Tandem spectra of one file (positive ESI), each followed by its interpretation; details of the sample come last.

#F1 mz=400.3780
strong (>30%): 311.294 [C20H39O2+ (loss of C4H11NO)]
medium (5-30%): 400.377 [precursor] 312.296
weak (<5%): 313.299
-> [M]+ of C24H50NO3; a weak lead is 2-hydroxyethyl-dimethyl-(2-octadecanoyloxyethyl)azanium, CCCCCCCCCCCCCCCCCC(=O)OCC[N+](C)(C)CCO or something close to it. RT 548 s.
Chance of each structure for C24H50NO3 [M]+: 2-hydroxyethyl-dimethyl-(2-octadecanoyloxyethyl)azanium, CCCCCCCCCCCCCCCCCC(=O)OCC[N+](C)(C)CCO, p=59% | none of these, p=41%

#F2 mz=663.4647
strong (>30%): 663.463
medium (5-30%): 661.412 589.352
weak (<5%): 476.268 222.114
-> Tentative composition C33H68NaO11+. This ion alone may not settle the call. RT 549 s.

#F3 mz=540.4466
strong (>30%): 177.112 133.086
medium (5-30%): 523.419 [C28H59O8+ (loss of NH3)] 329.304 327.201 [C14H31O8+] 285.278 [C18H37O2+] 283.174 [C12H27O7+] 221.137 198.232 197.223
-> Likely formula C28H58O8 ([M+NH4]+, ion C28H62NO8+). A better scan would help confirm this. RT 579 s.
Chance of each structure for C28H58O8 [M+NH4]+: CCCCCCCCCCCCCCOCCOCCOCCOCCOCCOCCOCCO, p=36% | none of these, p=64%

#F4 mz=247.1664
strong (>30%): 148.087 [C8H10N3+ (loss of C4H9N3)] 124.087 [C6H10N3+]
medium (5-30%): 189.112 [C10H13N4+ (loss of C2H6N2)] 165.113 [C8H13N4+ (loss of C4H6N2)] 125.091 107.060 [C6H7N2+]
weak (<5%): 149.090
-> Tentative composition C12H19N6+. RT 855 s.

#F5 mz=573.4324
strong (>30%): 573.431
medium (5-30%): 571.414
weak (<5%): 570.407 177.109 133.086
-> Tentative composition C30H62NaO8+. A better scan would help confirm this. RT 632 s.

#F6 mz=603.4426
strong (>30%): 603.443 [precursor]
weak (<5%): 569.304 333.188 [C14H30NaO7+] 289.157 221.139 177.112 166.089 144.076 133.086 124.079
-> Likely formula C31H64O9 ([M+Na]+, ion C31H64NaO9+). RT 602 s.
Chance of each structure for C31H64O9 [M+Na]+: CCCCCCCCCCCCCCCOCCOCCOCCOCCOCCOCCOCCOCCO, p=27% | CCCCCCCCCCCCCOCCOCCOCCOCCOCCOCCOCCOCCOCC, p=16% | CCCCCCCCCCCCOCC(C)OCC(C)OCC(C)OCCOCCOCCOCCOCCO, p=4% | none of these, p=53%

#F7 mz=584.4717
strong (>30%): 567.445 [C30H63O9+ (loss of NH3)] 177.111 [C8H17O4+] 133.086 [C6H13O3+]
medium (5-30%): 584.470 [precursor] 568.449 371.228 [C16H35O9+] 285.276 [C18H37O2+] 283.259 197.225 [C14H29+] 134.090
-> [M+NH4]+ of C30H62O9; a weak lead is CCCCCCCCCCCCCCOCCOCCOCCOCCOCCOCCOCCOCCO or something close to it. RT 576 s.
Chance of each structure for C30H62O9 [M+NH4]+: CCCCCCCCCCCCCCOCCOCCOCCOCCOCCOCCOCCOCCO, p=51% | none of these, p=49%

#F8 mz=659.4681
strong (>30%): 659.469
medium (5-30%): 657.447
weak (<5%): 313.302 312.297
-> Tentative composition C34H68NaO10+. A better scan would help confirm this. RT 633 s.

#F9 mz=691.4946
strong (>30%): 691.495 [precursor]
weak (<5%): 177.108 133.086 [C6H13O3+]
-> Likely formula C35H72O11 ([M+Na]+, ion C35H72NaO11+). This ion alone may not settle the call. RT 599 s.

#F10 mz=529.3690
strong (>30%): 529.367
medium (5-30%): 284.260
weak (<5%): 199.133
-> Tentative composition C29H53O8+. A better scan would help confirm this. RT 567 s.

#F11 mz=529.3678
strong (>30%): 529.367 [precursor]
medium (5-30%): 527.347 283.264 [C18H35O2+]
-> Likely formula C29H52O8 ([M+H]+, ion C29H53O8+). A better scan would help confirm this. RT 566 s.
Chance of each structure for C29H52O8 [M+H]+: [3-hexanoyloxy-2,2-bis(hexanoyloxymethyl)propyl] hexanoate, CCCCCC(=O)OCC(COC(=O)CCCCC)(COC(=O)CCCCC)COC(=O)CCCCC, p=37% | none of these, p=63%

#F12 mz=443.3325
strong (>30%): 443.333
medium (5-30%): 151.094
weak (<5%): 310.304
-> Ion formula C23H48NaO6+; adduct and structure open. This ion alone may not settle the call. RT 544 s.

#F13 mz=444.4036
strong (>30%): 311.293 [C20H39O2+]
medium (5-30%): 444.403 [precursor] 312.296
weak (<5%): 313.300
-> Tentative composition C26H54NO4+. RT 565 s.
Chance of each structure for C26H54NO4 [M]+: CCCCCCCCCCCCCCCCCC(=O)OCC[N+](C)(C)CCOCCO (in silico), p=11% | none of these, p=89%

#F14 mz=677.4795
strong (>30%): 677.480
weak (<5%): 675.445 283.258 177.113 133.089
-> Ion formula C34H70NaO11+; adduct and structure open. This ion alone may not settle the call. RT 572 s.

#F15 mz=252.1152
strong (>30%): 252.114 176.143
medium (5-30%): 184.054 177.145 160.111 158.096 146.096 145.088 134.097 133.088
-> Tentative formulas, best first: C14H19ClNO+ (81% of fragment height); C12H18N3OS+ (87% of fragment height). RT 853 s.

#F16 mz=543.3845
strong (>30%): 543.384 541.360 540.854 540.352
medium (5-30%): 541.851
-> Ion formula C28H56NaO8+; adduct and structure open. This ion alone may not settle the call. Some main peaks are unassigned, so the spectrum may be mixed. RT 607 s.

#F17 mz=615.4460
strong (>30%): 615.442 [precursor]
medium (5-30%): 613.346 377.212 [C16H34NaO8+] 283.171 [C19H23O2+] 221.135 [C17H17+] 188.103 177.114 144.075 133.086 102.070
-> [M+Na]+ of C32H64O9; a weak lead is CCCCCCCCCCCCCCCCCC(=O)OCCOCCOCCOCCOCCOCCOCCO or something close to it. Class: Fatty Acyls. This ion alone may not settle the call. RT 651 s.

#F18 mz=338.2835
strong (>30%): 338.283 [precursor] 134.096 [C9H12N+]
medium (5-30%): 267.197 266.189 [C19H24N+ from *C(C)(C)c1ccc(Nc2ccc(C(C)(C)C)cc2)cc1] 135.102
-> Likely CC(C)(C)CC(C)(C)c1ccc(Nc2ccc(C(C)(C)C)cc2)cc1 (C24H35N, [M+H]+). RT 662 s.
Chance of each structure for C24H35N [M+H]+: CC(C)(C)CC(C)(C)c1ccc(Nc2ccc(C(C)(C)C)cc2)cc1, p=75% | none of these, p=25%

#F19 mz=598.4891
strong (>30%): 177.111 133.085
medium (5-30%): 582.472 581.457 [C31H65O9+ (loss of NH3)] 371.226 [C16H35O9+] 343.318 327.200 [C14H31O8+] 299.290 211.243 [C15H31+] 134.089
-> [M+NH4]+ of C31H64O9; a weak lead is CCCCCCCCCCCCCCCOCCOCCOCCOCCOCCOCCOCCOCCO or something close to it. RT 603 s.
Chance of each structure for C31H64O9 [M+NH4]+: CCCCCCCCCCCCCCCOCCOCCOCCOCCOCCOCCOCCOCCO, p=41% | none of these, p=59%

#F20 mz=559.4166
strong (>30%): 559.416 [precursor]
weak (<5%): 557.362 319.136 [C12H24NaO8+] 221.142 188.102 177.112 144.078 133.084
-> Tentative composition C29H60NaO8+. Class: Organooxygen compounds. A better scan would help confirm this. RT 602 s.
Chance of each structure for C29H60O8 [M+Na]+: CCCCCCCCCCCCCOCCOCCOCCOCCOCCOCCOCCOCC, p=23% | CCCCCCCCCCCCCCCOCCOCCOCCOCCOCCOCCOCCO, p=9% | none of these, p=68%

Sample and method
Organism listed for the study: Homo sapiens
Mass spectrometer: maXis
This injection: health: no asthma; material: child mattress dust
Project: Mattress Dust
